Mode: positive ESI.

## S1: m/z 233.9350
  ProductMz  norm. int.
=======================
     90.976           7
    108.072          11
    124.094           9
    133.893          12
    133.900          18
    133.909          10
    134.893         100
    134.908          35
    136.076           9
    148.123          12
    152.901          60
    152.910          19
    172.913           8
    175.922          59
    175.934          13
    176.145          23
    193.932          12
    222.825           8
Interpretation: Likely inorganic or metal-containing ion. Confidence 0.65. Elutes at 16.6 min.

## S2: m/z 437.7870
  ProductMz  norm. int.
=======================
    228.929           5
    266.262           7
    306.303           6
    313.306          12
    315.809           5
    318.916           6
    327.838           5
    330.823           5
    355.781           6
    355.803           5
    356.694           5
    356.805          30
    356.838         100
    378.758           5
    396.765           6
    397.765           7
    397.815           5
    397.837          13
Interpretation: Likely inorganic or metal-containing ion. Confidence 0.65. Elutes at 16.6 min.

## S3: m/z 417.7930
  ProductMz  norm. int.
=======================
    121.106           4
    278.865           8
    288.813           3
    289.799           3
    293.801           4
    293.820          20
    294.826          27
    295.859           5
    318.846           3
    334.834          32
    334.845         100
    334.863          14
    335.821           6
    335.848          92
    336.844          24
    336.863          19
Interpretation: Likely inorganic or metal-containing ion. Confidence 0.65. Elutes at 16.6 min.

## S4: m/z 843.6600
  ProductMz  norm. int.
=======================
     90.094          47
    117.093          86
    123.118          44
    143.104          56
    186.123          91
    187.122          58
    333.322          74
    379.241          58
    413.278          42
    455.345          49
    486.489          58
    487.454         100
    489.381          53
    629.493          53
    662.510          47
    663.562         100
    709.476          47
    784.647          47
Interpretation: A weak lead: PE 42:3, C47H88NO8P, [M+NH4]+. Confidence 0.51. Elutes at 14.0 min.
Peak formulas, by exact mass: 662.510 = C36H73NO7P+; 487.454 = C33H59O2+; 486.489 = C30H64NO3+; 187.122 = C12H15N2+; 123.118 = C9H15+; 117.093 = C6H13O2+

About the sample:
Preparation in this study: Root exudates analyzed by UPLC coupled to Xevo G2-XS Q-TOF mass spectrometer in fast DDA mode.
Run details: run type: pooled QC
Dataset: CoverCrop RootExudates LCMS/MS DDA
